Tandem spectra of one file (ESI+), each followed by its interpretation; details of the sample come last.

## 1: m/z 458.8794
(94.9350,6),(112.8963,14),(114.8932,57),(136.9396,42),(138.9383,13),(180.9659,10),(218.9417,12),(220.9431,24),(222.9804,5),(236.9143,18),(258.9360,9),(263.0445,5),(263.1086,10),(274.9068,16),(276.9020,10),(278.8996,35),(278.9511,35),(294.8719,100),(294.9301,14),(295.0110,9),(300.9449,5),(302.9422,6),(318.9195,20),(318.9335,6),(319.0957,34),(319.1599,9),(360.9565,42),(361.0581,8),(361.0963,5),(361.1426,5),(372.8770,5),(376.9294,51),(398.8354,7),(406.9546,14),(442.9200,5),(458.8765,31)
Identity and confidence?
Likely inorganic or metal-containing ion. Estimated probability 0.80. tR 0.4 min.

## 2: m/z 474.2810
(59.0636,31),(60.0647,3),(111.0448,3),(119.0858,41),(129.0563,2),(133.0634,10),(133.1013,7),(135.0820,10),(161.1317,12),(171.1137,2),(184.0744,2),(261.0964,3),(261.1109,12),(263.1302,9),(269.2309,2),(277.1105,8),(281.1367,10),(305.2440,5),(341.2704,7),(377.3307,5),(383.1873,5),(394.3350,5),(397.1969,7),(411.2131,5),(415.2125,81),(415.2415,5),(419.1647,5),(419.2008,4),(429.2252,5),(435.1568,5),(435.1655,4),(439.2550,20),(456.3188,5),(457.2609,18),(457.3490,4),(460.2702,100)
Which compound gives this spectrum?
Fragments with one fitting formula: 161.1317 C12H17+, 133.1013 C10H13+, 119.0858 C9H11+. tR 1.1 min.

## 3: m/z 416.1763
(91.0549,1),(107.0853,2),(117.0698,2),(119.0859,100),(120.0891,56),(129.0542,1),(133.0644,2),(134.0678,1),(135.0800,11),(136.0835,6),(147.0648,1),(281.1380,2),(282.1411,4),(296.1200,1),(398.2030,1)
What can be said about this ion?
Fragments with one fitting formula: 119.0859 C9H11+. tR 0.7 min.

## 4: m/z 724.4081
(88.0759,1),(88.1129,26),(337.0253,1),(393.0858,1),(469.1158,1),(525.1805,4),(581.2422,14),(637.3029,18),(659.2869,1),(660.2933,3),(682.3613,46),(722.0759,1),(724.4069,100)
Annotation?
Losses from the precursor: C3H6 to 682.3613. Fragments with one fitting formula: 88.1129 C5H14N+. tR 2.6 min.

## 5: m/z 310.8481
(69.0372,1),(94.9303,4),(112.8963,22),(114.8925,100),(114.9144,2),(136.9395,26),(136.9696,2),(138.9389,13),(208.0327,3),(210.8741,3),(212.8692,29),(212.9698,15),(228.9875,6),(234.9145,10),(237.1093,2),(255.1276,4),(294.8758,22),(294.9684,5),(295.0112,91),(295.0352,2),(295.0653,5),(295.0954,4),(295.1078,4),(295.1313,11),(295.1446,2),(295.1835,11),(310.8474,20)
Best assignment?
Likely inorganic or metal-containing ion. Estimated probability 0.80. tR 0.4 min.

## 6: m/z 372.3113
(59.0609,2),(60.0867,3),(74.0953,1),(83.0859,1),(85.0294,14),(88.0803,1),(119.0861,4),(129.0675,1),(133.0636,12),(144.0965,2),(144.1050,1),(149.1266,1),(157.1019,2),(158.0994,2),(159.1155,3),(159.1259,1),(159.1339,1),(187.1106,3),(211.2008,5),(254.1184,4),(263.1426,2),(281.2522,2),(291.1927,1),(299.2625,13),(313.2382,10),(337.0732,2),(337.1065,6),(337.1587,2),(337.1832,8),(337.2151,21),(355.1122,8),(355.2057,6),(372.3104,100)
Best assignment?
Best ion formula, uncertain: C21H42NO4+. tR 1.1 min.

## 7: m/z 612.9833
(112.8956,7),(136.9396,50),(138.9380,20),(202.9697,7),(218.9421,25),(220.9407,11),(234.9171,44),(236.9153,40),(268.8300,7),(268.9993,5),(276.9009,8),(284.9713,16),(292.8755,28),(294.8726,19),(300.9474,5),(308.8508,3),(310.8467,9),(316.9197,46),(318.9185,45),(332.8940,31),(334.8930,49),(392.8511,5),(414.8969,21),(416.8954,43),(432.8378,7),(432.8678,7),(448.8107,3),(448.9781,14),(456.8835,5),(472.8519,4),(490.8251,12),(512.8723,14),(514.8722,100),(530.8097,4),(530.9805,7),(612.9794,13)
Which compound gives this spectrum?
Likely inorganic or metal-containing ion. Estimated probability 0.80. tR 0.4 min.

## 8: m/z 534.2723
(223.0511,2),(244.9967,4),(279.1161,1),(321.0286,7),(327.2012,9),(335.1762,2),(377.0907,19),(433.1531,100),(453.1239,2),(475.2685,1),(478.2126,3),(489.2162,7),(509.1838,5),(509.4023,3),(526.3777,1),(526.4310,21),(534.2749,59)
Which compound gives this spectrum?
Formula candidates: C25H44NO9S+ 0.19; C25H46NO7P2+ 0.14. tR 2.1 min.

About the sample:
Species: Mus musculus
Sample metadata: treatment: maternal control diet, no BPA; time: 10 months; material: plasma
Data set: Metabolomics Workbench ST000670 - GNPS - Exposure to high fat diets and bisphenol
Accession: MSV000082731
